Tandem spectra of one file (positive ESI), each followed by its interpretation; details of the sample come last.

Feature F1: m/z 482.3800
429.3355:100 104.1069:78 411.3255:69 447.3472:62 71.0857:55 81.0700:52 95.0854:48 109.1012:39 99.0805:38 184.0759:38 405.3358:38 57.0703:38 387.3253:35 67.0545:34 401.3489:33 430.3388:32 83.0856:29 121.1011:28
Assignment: Low-mass fragments fit 109.1012 C8H13+, 104.1069 C5H14NO+, 95.0854 C7H11+, 81.0700 C6H9+, 71.0857 C5H11+. Possible markers: 104.1069 (choline). Retention time: 5.4 min.

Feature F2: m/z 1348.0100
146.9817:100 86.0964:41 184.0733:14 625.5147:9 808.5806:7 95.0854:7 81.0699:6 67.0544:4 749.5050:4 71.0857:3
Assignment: Low-mass fragments fit 95.0854 C7H11+, 86.0964 C5H12N+, 81.0699 C6H9+. Retention time: 5.7 min.

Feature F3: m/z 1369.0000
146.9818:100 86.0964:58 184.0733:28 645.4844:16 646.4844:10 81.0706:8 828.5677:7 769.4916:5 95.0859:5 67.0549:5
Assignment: Low-mass fragments fit 86.0964 C5H12N+, 81.0706 C6H9+. Retention time: 5.7 min.

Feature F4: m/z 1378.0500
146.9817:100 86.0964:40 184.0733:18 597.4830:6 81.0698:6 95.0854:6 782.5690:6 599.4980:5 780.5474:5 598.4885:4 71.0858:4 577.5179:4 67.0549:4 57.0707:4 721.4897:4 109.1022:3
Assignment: Low-mass fragments fit 95.0854 C7H11+, 86.0964 C5H12N+, 81.0698 C6H9+. Retention time: 5.9 min.

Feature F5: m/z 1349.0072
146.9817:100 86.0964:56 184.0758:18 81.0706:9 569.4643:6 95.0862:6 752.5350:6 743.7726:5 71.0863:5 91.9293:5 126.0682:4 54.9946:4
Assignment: Low-mass fragments fit 95.0862 C7H11+, 86.0964 C5H12N+, 81.0706 C6H9+. Retention time: 6.0 min.

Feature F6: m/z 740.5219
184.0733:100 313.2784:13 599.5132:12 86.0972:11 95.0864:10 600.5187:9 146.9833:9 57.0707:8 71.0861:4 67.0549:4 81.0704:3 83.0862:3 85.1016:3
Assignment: Peaks explained: 599.5132 C36H72O4P+, 184.0733 C5H15NO4P+, 146.9833 C4H4O4P+, 95.0864 C7H11+, 86.0972 C5H12N+, 57.0707 C4H9+. Likely the lipid PE 36:4 (C41H74NO8P, [M+H]+). Estimated probability 0.86. Retention time: 6.0 min.

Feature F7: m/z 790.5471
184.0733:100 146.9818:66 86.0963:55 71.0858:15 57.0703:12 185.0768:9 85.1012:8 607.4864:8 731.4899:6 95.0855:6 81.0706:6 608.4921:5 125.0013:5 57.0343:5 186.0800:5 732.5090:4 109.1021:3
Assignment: Low-mass fragments fit 95.0855 C7H11+, 86.0963 C5H12N+, 85.1012 C6H13+, 71.0858 C5H11+, 57.0703 C4H9+. Retention time: 6.1 min.

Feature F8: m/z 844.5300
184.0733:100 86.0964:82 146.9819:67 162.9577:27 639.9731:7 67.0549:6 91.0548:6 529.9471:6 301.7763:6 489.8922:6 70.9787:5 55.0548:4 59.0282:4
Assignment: Low-mass fragments fit 91.0548 C7H7+, 86.0964 C5H12N+, 67.0549 C5H7+. Retention time: 6.1 min.

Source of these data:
Organism: Homo sapiens
Acquired on: Q Exactive
Preparation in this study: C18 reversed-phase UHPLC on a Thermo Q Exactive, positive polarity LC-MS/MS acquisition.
Method: C18 RP-UHPLC, positive mode, Q Exactive
Material: blood plasma
Data set: ONR HumanStudy
Keywords: Sleep
